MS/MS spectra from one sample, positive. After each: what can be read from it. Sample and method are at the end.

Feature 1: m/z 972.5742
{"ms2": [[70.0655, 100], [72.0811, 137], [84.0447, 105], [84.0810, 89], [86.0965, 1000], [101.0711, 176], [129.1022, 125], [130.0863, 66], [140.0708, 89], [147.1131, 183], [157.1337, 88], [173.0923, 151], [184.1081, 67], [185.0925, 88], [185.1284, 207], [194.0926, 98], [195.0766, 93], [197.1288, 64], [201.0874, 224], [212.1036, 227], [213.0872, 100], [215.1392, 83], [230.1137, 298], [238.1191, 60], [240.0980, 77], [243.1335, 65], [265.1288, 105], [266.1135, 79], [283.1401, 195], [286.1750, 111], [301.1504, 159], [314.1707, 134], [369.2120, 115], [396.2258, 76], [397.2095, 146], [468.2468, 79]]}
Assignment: Fragments with one fitting formula: 173.0923 C7H13N2O3+, 157.1337 C8H17N2O+, 147.1131 C6H15N2O2+, 140.0708 C7H10NO2+, 130.0863 C6H12NO2+, 101.0711 C4H9N2O+, 86.0965 C5H12N+, 84.0810 C5H10N+, 84.0447 C4H6NO+, 72.0811 C4H10N+, 70.0655 C4H8N+. Commonly read as 86.0965 (leucine or isoleucine immonium), though other structures fit. Formula: undetermined. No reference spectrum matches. Observed at 3.0 min.

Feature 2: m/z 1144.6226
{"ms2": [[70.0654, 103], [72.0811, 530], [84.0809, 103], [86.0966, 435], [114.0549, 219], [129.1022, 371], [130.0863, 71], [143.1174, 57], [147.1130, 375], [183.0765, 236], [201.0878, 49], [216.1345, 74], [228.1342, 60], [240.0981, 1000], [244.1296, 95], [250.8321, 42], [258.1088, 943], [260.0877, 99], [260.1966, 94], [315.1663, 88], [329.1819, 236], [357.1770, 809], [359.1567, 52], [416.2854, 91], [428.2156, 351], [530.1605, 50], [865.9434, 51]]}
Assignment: Fragments with one fitting formula: 147.1130 C6H15N2O2+, 130.0863 C6H12NO2+, 114.0549 C5H8NO2+, 86.0966 C5H12N+, 84.0809 C5H10N+, 72.0811 C4H10N+, 70.0654 C4H8N+. Commonly read as 86.0966 (leucine or isoleucine immonium), though other structures fit. Formula: undetermined. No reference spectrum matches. Observed at 2.9 min.

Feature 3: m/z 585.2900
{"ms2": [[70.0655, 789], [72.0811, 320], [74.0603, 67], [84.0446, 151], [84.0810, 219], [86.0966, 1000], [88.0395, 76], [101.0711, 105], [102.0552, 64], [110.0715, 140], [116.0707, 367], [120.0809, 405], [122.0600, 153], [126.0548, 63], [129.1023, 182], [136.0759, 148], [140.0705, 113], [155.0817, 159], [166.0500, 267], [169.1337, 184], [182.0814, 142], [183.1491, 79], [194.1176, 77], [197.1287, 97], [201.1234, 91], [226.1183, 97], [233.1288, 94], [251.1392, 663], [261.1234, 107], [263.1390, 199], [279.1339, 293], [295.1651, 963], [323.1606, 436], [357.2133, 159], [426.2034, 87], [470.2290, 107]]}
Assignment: Fragments with one fitting formula: 169.1337 C9H17N2O+, 155.0817 C7H11N2O2+, 140.0705 C7H10NO2+, 136.0759 C8H10NO+, 126.0548 C6H8NO2+, 122.0600 C7H8NO+, 120.0809 C8H10N+, 116.0707 C5H10NO2+, 110.0715 C5H8N3+, 102.0552 C4H8NO2+, 101.0711 C4H9N2O+, 88.0395 C3H6NO2+, 86.0966 C5H12N+, 84.0810 C5H10N+, 84.0446 C4H6NO+, 74.0603 C3H8NO+, 72.0811 C4H10N+, 70.0655 C4H8N+. Commonly read as 120.0809 (phenylalanine immonium), 86.0966 (leucine or isoleucine immonium), 84.0810 (lysine or pipecolate immonium), though other structures fit. Formula: undetermined. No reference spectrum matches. Observed at 2.9 min.

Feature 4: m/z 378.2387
{"ms2": [[55.0546, 21], [56.0499, 18], [69.0702, 26], [70.0655, 178, "C4H8N+"], [71.0688, 14], [72.0811, 442, "C4H10N+"], [84.0448, 28], [84.0810, 48, "C5H10N+"], [86.0966, 1000, "C5H12N+"], [87.0999, 24], [104.0528, 14], [110.0714, 116, "C5H8N3+"], [120.0809, 224, "C8H10N+"], [121.0842, 21], [129.1022, 52], [130.0865, 25], [136.0758, 20], [143.1181, 20], [147.1127, 14], [166.0867, 45, "C9H12NO2+"], [173.1286, 33], [185.1651, 512, "C10H21N2O+ (loss of C10H11NO3)"], [186.1684, 21], [201.1235, 20], [213.1599, 160, "C11H21N2O2+ (loss of C9H11NO2)"], [218.1391, 14], [219.1502, 34], [265.1544, 25], [279.1706, 20]]}
Assignment: [M+H]+ of C20H31N3O4; a weak lead is Val-Ile-Phe, CCC(C)C(NC(=O)C(N)C(C)C)C(=O)NC(Cc1ccccc1)C(=O)O or something close to it. Likely class: Polypeptides. Observed at 3.0 min.
Structure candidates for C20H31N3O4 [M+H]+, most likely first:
  Val-Leu-Phe, CC(C)CC(NC(=O)C(N)C(C)C)C(=O)NC(Cc1ccccc1)C(=O)O (19%)
  Val-Ile-Phe, CCC(C)C(NC(=O)C(N)C(C)C)C(=O)NC(Cc1ccccc1)C(=O)O (8%)
  something else (73%)

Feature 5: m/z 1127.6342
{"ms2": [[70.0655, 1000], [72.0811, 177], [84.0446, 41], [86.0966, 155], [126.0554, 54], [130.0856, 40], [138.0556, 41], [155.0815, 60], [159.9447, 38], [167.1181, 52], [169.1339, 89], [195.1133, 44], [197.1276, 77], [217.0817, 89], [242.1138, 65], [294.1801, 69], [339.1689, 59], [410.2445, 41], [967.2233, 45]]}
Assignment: Fragments with one fitting formula: 169.1339 C9H17N2O+, 167.1181 C9H15N2O+, 155.0815 C7H11N2O2+, 126.0554 C6H8NO2+, 86.0966 C5H12N+, 72.0811 C4H10N+, 70.0655 C4H8N+. Commonly read as 86.0966 (leucine or isoleucine immonium), 70.0655 (proline immonium), though other structures fit. Formula: undetermined. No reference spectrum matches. Observed at 2.9 min.

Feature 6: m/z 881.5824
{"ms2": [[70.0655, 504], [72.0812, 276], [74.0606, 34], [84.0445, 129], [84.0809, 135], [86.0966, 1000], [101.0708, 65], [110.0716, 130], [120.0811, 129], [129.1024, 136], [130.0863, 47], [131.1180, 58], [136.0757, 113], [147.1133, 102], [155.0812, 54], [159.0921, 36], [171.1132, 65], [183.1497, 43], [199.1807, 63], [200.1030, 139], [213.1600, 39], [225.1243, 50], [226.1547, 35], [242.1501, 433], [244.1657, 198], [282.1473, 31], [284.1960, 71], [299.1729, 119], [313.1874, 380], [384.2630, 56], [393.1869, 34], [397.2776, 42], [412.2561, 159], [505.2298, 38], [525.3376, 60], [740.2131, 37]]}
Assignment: Fragments with one fitting formula: 171.1132 C8H15N2O2+, 147.1133 C6H15N2O2+, 136.0757 C8H10NO+, 131.1180 C6H15N2O+, 120.0811 C8H10N+, 110.0716 C5H8N3+, 101.0708 C4H9N2O+, 86.0966 C5H12N+, 84.0809 C5H10N+, 84.0445 C4H6NO+, 72.0812 C4H10N+, 70.0655 C4H8N+. Commonly read as 86.0966 (leucine or isoleucine immonium), 70.0655 (proline immonium), though other structures fit. Formula: undetermined. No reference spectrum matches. Observed at 2.9 min.

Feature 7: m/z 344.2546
{"ms2": [[55.0547, 18], [69.0703, 19], [70.0655, 137, "C4H8N+"], [71.0689, 26], [72.0811, 478, "C4H10N+"], [73.0844, 10], [74.0603, 12], [84.0445, 19], [84.0809, 34], [86.0966, 1000, "C5H12N+"], [87.0999, 32], [110.0714, 28], [120.0809, 31], [129.1023, 27], [130.0863, 15], [132.1019, 32], [136.0757, 11], [147.1131, 17], [183.1493, 27], [184.1533, 27], [185.1650, 572, "C10H21N2O+ (loss of C7H13NO3)"], [186.1684, 21], [199.1805, 26], [212.1480, 13], [213.1599, 205, "C11H21N2O2+ (loss of C6H13NO2)"], [214.1628, 11], [231.1712, 37], [245.1861, 49, "C12H25N2O3+ (loss of C5H9NO)"]]}
Assignment: [M+H]+ of C17H33N3O4; a weak lead is Val-Leu-Ile, CCC(C)C(NC(=O)C(CC(C)C)NC(=O)C(N)C(C)C)C(=O)O or something close to it. Likely class: Polypeptides. Observed at 2.8 min.
Structure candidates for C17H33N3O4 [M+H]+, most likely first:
  Val-Ile-Ile, CCC(C)C(NC(=O)C(NC(=O)C(N)C(C)C)C(C)CC)C(=O)O (6%)
  Val-Ile-Leu, CCC(C)C(NC(=O)C(N)C(C)C)C(=O)NC(CC(C)C)C(=O)O (4%)
  Val-Leu-Ile, CCC(C)C(NC(=O)C(CC(C)C)NC(=O)C(N)C(C)C)C(=O)O (3%)
  something else (87%)

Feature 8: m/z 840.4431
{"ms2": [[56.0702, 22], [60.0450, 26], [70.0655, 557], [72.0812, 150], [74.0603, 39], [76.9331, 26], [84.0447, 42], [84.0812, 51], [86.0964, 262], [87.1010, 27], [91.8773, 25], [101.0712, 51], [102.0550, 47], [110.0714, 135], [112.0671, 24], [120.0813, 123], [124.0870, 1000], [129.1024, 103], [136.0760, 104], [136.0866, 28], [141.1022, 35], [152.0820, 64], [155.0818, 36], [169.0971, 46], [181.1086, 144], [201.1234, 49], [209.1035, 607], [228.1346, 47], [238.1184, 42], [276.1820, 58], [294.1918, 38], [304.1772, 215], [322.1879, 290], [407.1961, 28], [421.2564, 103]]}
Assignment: Fragments with one fitting formula: 152.0820 C7H10N3O+, 136.0760 C8H10NO+, 124.0870 C6H10N3+, 120.0813 C8H10N+, 110.0714 C5H8N3+, 101.0712 C4H9N2O+, 86.0964 C5H12N+, 84.0812 C5H10N+, 72.0812 C4H10N+, 70.0655 C4H8N+. Commonly read as 86.0964 (leucine or isoleucine immonium), 70.0655 (proline immonium), though other structures fit. Formula: undetermined. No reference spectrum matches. Observed at 2.9 min.

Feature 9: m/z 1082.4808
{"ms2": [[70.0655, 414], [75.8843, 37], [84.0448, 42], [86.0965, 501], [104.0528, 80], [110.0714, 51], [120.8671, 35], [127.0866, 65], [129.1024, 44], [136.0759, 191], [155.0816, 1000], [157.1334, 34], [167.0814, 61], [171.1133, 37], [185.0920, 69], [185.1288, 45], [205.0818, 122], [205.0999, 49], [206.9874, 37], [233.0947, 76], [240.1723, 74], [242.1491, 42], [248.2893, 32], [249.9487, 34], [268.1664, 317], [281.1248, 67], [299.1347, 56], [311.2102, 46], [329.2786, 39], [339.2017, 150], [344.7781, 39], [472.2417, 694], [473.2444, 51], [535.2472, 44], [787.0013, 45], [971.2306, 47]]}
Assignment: Fragments with one fitting formula: 167.0814 C8H11N2O2+, 155.0816 C7H11N2O2+, 136.0759 C8H10NO+, 127.0866 C6H11N2O+, 110.0714 C5H8N3+, 86.0965 C5H12N+, 70.0655 C4H8N+. Commonly read as 136.0759 (tyrosine immonium), 86.0965 (leucine or isoleucine immonium), 70.0655 (proline immonium), though other structures fit. Formula: undetermined. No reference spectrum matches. Observed at 2.8 min.

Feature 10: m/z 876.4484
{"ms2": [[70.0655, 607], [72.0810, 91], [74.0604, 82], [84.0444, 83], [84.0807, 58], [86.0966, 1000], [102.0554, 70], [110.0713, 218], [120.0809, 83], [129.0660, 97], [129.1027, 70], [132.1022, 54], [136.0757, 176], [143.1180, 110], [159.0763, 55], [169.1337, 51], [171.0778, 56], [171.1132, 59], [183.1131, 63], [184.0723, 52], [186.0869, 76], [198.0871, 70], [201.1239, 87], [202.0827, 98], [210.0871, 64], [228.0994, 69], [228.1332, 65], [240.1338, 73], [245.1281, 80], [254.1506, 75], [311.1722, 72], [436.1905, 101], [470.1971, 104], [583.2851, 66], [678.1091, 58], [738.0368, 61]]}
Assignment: Fragments with one fitting formula: 171.1132 C8H15N2O2+, 169.1337 C9H17N2O+, 159.0763 C6H11N2O3+, 143.1180 C7H15N2O+, 136.0757 C8H10NO+, 132.1022 C6H14NO2+, 129.0660 C5H9N2O2+, 120.0809 C8H10N+, 110.0713 C5H8N3+, 102.0554 C4H8NO2+, 86.0966 C5H12N+, 84.0807 C5H10N+, 84.0444 C4H6NO+, 74.0604 C3H8NO+, 72.0810 C4H10N+, 70.0655 C4H8N+. Commonly read as 136.0757 (tyrosine immonium), 110.0713 (histidine immonium), 70.0655 (proline immonium), though other structures fit. Formula: undetermined. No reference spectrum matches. Observed at 2.8 min.

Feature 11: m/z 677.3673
{"ms2": [[70.0655, 538, "C4H8N+"], [72.0811, 394, "C4H10N+"], [74.0604, 57, "C3H8NO+"], [84.0446, 147, "C4H6NO+"], [84.0810, 123, "C5H10N+"], [86.0966, 1000, "C5H12N+"], [87.0554, 68, "C3H7N2O+"], [87.0999, 46], [88.0394, 47, "C3H6NO2+"], [101.0710, 75, "C4H9N2O+"], [102.0548, 89, "C4H8NO2+"], [104.0529, 55], [110.0715, 137, "C5H8N3+"], [120.0809, 432, "C8H10N+"], [129.1022, 130], [130.0865, 57, "C6H12NO2+"], [132.0769, 58, "C4H10N3O2+"], [136.0757, 118, "C8H10NO+"], [143.1183, 85, "C7H15N2O+"], [147.1131, 62, "C6H15N2O2+"], [155.0816, 54, "C7H11N2O2+"], [157.1336, 55, "C8H17N2O+"], [171.1129, 128, "C8H15N2O2+"], [172.0717, 89, "C6H10N3O3+"], [177.1025, 45, "C10H13N2O+"], [185.1288, 44, "C9H17N2O2+"], [185.1649, 47, "C10H21N2O+"], [197.1282, 45, "C10H17N2O2+"], [201.1229, 89, "C9H17N2O3+"], [215.1391, 55, "C10H19N2O3+"], [223.1083, 43, "C11H15N2O3+"], [228.1344, 78, "C10H18N3O3+"], [231.0974, 41, "C9H15N2O5+"], [319.1395, 83, "C15H19N4O4+"], [387.2032, 48, "C20H27N4O4+"], [571.8077, 48]]}
Assignment: Ion formula probably C36H49N6O7+. The call may need more than this one scan. Observed at 2.9 min.

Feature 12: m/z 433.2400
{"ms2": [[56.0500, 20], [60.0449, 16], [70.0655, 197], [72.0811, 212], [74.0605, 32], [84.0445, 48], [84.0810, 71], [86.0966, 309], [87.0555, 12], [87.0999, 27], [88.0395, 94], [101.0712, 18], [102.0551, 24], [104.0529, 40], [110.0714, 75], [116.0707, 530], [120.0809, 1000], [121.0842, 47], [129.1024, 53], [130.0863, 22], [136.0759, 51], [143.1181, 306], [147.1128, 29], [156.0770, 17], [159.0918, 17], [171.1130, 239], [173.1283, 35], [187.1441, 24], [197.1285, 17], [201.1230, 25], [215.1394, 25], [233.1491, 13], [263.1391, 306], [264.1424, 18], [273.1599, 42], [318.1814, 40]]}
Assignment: Fragments with one fitting formula: 171.1130 C8H15N2O2+, 143.1181 C7H15N2O+, 136.0759 C8H10NO+, 120.0809 C8H10N+, 116.0707 C5H10NO2+, 110.0714 C5H8N3+, 88.0395 C3H6NO2+, 86.0966 C5H12N+, 84.0810 C5H10N+, 72.0811 C4H10N+, 70.0655 C4H8N+. Commonly read as 120.0809 (phenylalanine immonium), 86.0966 (leucine or isoleucine immonium), 70.0655 (proline immonium), though other structures fit. Ranked ion formulas (unconfirmed): C17H33N6O7+, score 0.27. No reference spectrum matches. Observed at 2.8 min.

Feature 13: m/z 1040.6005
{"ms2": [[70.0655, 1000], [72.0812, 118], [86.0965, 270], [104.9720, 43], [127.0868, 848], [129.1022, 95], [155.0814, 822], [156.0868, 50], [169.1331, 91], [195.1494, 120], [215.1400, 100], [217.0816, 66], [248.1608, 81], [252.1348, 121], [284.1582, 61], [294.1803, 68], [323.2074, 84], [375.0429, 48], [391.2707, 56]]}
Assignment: Fragments with one fitting formula: 155.0814 C7H11N2O2+, 127.0868 C6H11N2O+, 86.0965 C5H12N+, 72.0812 C4H10N+, 70.0655 C4H8N+. Commonly read as 86.0965 (leucine or isoleucine immonium), 70.0655 (proline immonium), though other structures fit. Formula: undetermined. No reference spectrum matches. Observed at 2.8 min.

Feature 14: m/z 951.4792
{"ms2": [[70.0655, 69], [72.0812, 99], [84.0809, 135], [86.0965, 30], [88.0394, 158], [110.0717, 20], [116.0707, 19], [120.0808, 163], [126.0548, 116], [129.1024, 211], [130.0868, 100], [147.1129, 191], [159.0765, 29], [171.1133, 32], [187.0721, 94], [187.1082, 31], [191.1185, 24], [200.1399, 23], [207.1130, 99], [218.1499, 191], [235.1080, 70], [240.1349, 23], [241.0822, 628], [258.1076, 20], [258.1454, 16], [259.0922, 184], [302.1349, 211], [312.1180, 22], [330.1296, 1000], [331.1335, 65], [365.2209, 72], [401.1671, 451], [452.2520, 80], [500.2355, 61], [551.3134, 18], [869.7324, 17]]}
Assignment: Fragments with one fitting formula: 147.1129 C6H15N2O2+, 130.0868 C6H12NO2+, 126.0548 C6H8NO2+, 120.0808 C8H10N+, 88.0394 C3H6NO2+, 84.0809 C5H10N+, 72.0812 C4H10N+, 70.0655 C4H8N+. Commonly read as 120.0808 (phenylalanine immonium), though other structures fit. Formula: undetermined. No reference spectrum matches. Observed at 2.8 min.

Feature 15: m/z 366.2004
{"ms2": [[60.0449, 75, "C2H6NO+"], [69.0702, 22], [70.0655, 258, "C4H8N+"], [72.0811, 121, "C4H10N+"], [74.0604, 22], [84.0446, 53, "C4H6NO+"], [84.0810, 118, "C5H10N+"], [86.0966, 533, "C5H12N+"], [87.0555, 132, "C3H7N2O+"], [87.0999, 25], [88.0395, 25], [102.0553, 26], [104.0532, 23], [110.0714, 282, "C5H8N3+"], [120.0809, 605, "C8H10N+"], [129.1023, 84], [130.0866, 46, "C6H12NO2+"], [132.1023, 55, "C6H14NO2+"], [136.0760, 53, "C8H10NO+"], [138.0552, 49, "C7H8NO2+"], [144.0811, 47, "C10H10N+"], [147.1130, 48, "C6H15N2O2+"], [154.0843, 50], [156.0774, 22], [162.0915, 155, "C10H12NO+"], [173.1287, 91, "C8H17N2O2+ (loss of C10H11NO3)"], [183.1498, 24], [201.1238, 39], [207.1130, 1000, "C11H15N2O2+ (loss of C7H13NO3)"], [208.1160, 65], [229.1550, 109, "C11H21N2O3+ (loss of C7H7NO2)"], [235.1091, 73], [253.1526, 153], [279.1711, 23], [330.1925, 52], [348.2039, 41]]}
Assignment: Likely formula C18H27N3O5 ([M+H]+, ion C18H28N3O5+). Likely class: Polypeptides. Observed at 2.9 min.
Structure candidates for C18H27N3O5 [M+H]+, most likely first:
  Ser-Phe-Ile, CCC(C)C(NC(=O)C(Cc1ccccc1)NC(=O)C(N)CO)C(=O)O (17%)
  something else (83%)

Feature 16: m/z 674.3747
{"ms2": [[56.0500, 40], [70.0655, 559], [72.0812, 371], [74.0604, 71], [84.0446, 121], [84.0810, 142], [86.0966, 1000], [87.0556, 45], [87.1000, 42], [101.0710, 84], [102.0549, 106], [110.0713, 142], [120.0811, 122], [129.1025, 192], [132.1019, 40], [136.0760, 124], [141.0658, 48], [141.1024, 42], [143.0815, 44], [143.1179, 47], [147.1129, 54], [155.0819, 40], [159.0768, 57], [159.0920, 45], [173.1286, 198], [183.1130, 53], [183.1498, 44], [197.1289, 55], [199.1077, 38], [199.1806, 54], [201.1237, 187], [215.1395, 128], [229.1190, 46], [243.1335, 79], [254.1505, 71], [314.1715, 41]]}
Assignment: Fragments with one fitting formula: 173.1286 C8H17N2O2+, 159.0768 C6H11N2O3+, 147.1129 C6H15N2O2+, 136.0760 C8H10NO+, 120.0811 C8H10N+, 110.0713 C5H8N3+, 102.0549 C4H8NO2+, 101.0710 C4H9N2O+, 86.0966 C5H12N+, 84.0810 C5H10N+, 84.0446 C4H6NO+, 74.0604 C3H8NO+, 72.0812 C4H10N+, 70.0655 C4H8N+. Commonly read as 86.0966 (leucine or isoleucine immonium), 70.0655 (proline immonium), though other structures fit. Formula: undetermined. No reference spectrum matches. Observed at 2.9 min.

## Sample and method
Organism: Mus musculus
Mass spectrometer: Q Exactive
Run details: material: caecum; extract: methanol-water (1:1); method: reverse phase C18, positive ESI, Q Exactive
Project: ABX 3D Mouse Plates 1-16
